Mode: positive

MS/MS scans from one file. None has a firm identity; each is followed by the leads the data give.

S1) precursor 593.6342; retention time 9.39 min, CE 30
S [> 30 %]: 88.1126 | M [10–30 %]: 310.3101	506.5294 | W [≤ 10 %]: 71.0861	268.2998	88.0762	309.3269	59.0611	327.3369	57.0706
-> Best ion formula, uncertain: C39H81N2O+. (p = 0.66).
Fragment ions: 59.0611 C2H7N2+ | 71.0861 C5H11+ | 88.0762 C4H10NO+ | 88.1126 C5H14N+ | 309.3269 C20H41N2+

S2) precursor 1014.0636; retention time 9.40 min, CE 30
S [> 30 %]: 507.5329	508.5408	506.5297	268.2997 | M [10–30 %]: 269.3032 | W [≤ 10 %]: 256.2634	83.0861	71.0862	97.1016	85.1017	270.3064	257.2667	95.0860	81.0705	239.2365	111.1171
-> Possibly a dimer of the ion at 507.5329. By mass alone: 97.1016 C7H13+, 83.0861 C6H11+, 71.0862 C5H11+. Formula: undetermined. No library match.

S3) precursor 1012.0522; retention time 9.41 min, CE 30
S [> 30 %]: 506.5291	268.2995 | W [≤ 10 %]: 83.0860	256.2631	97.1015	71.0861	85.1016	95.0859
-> The ion is C68H135N2O2+.

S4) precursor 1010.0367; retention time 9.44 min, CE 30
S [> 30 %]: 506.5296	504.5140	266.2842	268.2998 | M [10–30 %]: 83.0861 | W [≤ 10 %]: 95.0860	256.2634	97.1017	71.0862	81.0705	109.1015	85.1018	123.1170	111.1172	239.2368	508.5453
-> By mass alone: 109.1015 C8H13+, 97.1017 C7H13+, 95.0860 C7H11+, 83.0861 C6H11+, 81.0705 C6H9+, 71.0862 C5H11+. Formula: undetermined. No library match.

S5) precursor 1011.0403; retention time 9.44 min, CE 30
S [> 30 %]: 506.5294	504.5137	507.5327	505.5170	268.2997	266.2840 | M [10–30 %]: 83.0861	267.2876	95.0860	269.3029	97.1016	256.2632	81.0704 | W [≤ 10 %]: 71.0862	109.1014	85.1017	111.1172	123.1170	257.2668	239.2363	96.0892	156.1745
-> By mass alone: 109.1014 C8H13+, 97.1016 C7H13+, 95.0860 C7H11+, 85.1017 C6H13+, 83.0861 C6H11+, 81.0704 C6H9+, 71.0862 C5H11+. Formula: undetermined. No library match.

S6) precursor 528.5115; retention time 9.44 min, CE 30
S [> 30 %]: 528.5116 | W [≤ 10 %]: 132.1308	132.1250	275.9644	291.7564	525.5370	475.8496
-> The ion is C34H67NNaO+. This ion alone may not settle the call.

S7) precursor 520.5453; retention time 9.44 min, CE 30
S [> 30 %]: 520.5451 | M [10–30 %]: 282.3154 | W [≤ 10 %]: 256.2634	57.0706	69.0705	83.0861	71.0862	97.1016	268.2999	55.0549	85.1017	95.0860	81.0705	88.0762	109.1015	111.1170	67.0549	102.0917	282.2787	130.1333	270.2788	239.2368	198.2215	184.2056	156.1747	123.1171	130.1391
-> Best ion formula, uncertain: C35H70NO+. (p = 0.76).
Fragment ions: 55.0549 C4H7+ | 57.0706 C4H9+ | 67.0549 C5H7+ | 69.0705 C5H9+ | 71.0862 C5H11+ | 81.0705 C6H9+ | 83.0861 C6H11+ | 85.1017 C6H13+ | 88.0762 C4H10NO+ | 95.0860 C7H11+ | 97.1016 C7H13+ | 102.0917 C5H12NO+ | 109.1015 C8H13+ | 111.1170 C8H15+ | 239.2368 C16H31O+ | 256.2634 C16H34NO+ | 268.2999 C18H38N+ | 520.5451 C35H70NO+ (precursor)

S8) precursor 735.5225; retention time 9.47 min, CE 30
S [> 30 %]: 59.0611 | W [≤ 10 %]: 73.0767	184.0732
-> By mass alone: 73.0767 C3H9N2+, 59.0611 C2H7N2+. Formula: undetermined. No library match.
